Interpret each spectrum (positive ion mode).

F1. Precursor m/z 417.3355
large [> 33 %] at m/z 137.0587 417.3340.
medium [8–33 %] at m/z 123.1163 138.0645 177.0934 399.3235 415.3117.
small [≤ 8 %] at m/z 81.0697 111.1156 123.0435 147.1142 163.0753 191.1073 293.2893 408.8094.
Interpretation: C27H45O3+; most likely C27H44O3 as [M+H]+. No structure assigned. Estimated probability 0.72. RT 8.6 min.
Peak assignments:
  81.0697: C6H9+
  111.1156: C8H15+
  123.0435: C7H7O2+
  123.1163: C9H15+
  137.0587: C8H9O2+
  163.0753: C10H11O2+
  399.3235: C27H43O2+ (H2O lost)
  417.3340: precursor

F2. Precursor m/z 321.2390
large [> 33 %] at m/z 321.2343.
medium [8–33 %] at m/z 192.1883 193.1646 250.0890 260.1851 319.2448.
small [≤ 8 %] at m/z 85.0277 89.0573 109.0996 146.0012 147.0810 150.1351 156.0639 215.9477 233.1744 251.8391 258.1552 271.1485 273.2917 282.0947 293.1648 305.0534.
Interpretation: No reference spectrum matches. No formula scored well. By mass alone: 85.0277 C4H5O2+. RT 8.4 min.

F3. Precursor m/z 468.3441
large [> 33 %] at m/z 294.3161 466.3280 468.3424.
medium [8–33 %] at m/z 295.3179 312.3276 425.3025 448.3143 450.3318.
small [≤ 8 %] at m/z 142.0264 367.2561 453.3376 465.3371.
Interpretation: The ion is C23H51NO6P+. RT 8.3 min.

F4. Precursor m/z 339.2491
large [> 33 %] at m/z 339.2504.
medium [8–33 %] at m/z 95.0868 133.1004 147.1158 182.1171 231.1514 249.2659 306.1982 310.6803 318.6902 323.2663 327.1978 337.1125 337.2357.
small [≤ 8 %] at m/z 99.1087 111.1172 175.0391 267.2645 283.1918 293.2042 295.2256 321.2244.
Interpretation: Tentative composition C18H36NaO4+. Another ion of the same compound would help confirm this. RT 8.6 min.

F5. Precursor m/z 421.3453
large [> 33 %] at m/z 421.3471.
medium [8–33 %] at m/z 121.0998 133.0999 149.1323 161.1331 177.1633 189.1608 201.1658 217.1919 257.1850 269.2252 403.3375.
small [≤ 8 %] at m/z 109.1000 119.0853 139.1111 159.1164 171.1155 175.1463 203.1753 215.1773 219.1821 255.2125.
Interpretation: Tentative composition C30H45O+. RT 8.5 min.

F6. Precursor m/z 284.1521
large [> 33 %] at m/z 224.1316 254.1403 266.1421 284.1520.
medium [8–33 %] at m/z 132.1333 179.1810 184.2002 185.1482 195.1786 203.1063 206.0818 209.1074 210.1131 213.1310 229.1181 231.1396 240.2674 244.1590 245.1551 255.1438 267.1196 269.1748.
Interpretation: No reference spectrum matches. Candidate ion formulas, none certain: C14H23ClN3O+ (score 0.51, explains 29%). Top candidate: [M+H]+ of C14H22ClN3O. Assuming C14H23ClN3O+: fragment formulas: 266.1421 C14H21ClN3+, 254.1403 C13H21ClN3+. Neutral losses: H2O to 266.1421, CH2O to 254.1403. RT 8.4 min.

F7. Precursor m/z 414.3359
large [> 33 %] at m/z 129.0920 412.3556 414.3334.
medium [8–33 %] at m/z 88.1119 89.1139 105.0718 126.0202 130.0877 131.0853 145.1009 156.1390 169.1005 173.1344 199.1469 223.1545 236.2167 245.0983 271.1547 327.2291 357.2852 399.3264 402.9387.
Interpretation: Tentative composition C27H44NO2+. RT 8.3 min.

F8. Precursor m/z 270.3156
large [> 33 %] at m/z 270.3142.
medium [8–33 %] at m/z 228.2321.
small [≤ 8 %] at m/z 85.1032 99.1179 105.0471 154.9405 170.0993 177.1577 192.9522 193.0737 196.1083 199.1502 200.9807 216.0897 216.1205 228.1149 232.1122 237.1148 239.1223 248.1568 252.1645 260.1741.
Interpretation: Tentative composition C18H40N+. RT 8.3 min.

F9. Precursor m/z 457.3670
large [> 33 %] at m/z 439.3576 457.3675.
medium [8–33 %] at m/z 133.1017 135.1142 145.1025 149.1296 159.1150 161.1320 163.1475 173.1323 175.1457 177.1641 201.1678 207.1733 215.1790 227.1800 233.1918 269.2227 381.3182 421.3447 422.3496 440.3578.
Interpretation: The ion is C30H49O3+. A better scan would help confirm this. RT 8.5 min.

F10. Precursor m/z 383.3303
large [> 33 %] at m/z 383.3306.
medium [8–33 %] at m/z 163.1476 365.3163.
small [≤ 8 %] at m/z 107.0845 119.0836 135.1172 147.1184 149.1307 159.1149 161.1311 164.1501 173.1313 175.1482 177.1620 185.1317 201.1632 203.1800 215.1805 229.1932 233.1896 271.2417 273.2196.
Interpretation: The ion is C27H43O+. A better scan would help confirm this. Estimated probability 0.98. RT 8.3 min.
Peak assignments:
  107.0845: C8H11+
  135.1172: C10H15+
  161.1311: C12H17+
  163.1476: C12H19+
  173.1313: C13H17+
  175.1482: C13H19+
  185.1317: C14H17+ (C13H26O lost)
  201.1632: C15H21+ (C12H22O lost)
  233.1896: C16H25O+ (C11H18 lost)
  271.2417: C20H31+ (C7H12O lost)
  273.2196: C19H29O+ (C8H14 lost)
  383.3306: precursor

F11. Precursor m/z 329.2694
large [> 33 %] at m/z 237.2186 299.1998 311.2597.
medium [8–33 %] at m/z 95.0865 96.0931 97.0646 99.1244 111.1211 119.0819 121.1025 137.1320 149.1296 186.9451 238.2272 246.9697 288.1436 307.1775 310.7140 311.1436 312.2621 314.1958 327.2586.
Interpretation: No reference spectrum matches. No formula scored well. By mass alone: 137.1320 C10H17+, 97.0646 C6H9O+. RT 8.4 min.

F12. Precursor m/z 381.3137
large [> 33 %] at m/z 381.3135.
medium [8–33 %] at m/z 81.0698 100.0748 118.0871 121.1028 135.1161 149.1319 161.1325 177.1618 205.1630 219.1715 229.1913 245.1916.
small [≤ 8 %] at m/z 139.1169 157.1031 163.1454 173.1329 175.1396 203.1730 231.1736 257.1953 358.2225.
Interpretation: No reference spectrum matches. No formula scored well. By mass alone: 161.1325 C12H17+, 149.1319 C11H17+, 135.1161 C10H15+, 81.0698 C6H9+. RT 8.5 min.

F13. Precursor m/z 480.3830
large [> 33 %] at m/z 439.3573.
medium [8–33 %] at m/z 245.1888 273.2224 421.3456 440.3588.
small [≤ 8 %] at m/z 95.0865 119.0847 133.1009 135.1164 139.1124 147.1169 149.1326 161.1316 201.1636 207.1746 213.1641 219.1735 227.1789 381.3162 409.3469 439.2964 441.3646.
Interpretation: Tentative composition C32H50NO2+. Another ion of the same compound would help confirm this. Estimated probability 0.58. RT 8.5 min.
Peak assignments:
  119.0847: C9H11+
  133.1009: C10H13+
  135.1164: C10H15+
  147.1169: C11H15+
  149.1326: C11H17+
  161.1316: C12H17+
  201.1636: C15H21+
  207.1746: C14H23O+
  213.1641: C16H21+
  219.1735: C15H23O+
  227.1789: C17H23+
  245.1888: C17H25O+
  409.3469: C29H45O+ (C3H5NO lost)
  421.3456: C30H45O+ (C2H5NO lost)
  439.3573: C30H47O2+ (C2H3N lost)

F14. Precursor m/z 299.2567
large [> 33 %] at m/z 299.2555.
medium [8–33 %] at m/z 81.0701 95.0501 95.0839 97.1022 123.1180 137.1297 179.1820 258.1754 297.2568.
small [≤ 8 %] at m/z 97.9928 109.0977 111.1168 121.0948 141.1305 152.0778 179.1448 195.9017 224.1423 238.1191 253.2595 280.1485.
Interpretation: Tentative composition C18H35O3+. A better scan would help confirm this. RT 8.5 min.

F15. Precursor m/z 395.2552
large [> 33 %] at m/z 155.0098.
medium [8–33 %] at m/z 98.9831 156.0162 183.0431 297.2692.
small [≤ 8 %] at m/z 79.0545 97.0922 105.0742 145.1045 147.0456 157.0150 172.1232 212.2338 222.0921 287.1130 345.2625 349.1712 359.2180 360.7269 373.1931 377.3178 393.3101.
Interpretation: Tentatively the lipid LPA O-16:1 (C19H39O6P, [M+H]+). Estimated probability 0.58. RT 8.4 min.
Peak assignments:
  79.0545: C6H7+
  98.9831: H4O4P+
  155.0098: C3H8O5P+

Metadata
Organism: Mus musculus
Mass spectrometer: Bruker impact HD (Q-TOF)
Time: embryonic day 17.5
Material: feces
Dataset: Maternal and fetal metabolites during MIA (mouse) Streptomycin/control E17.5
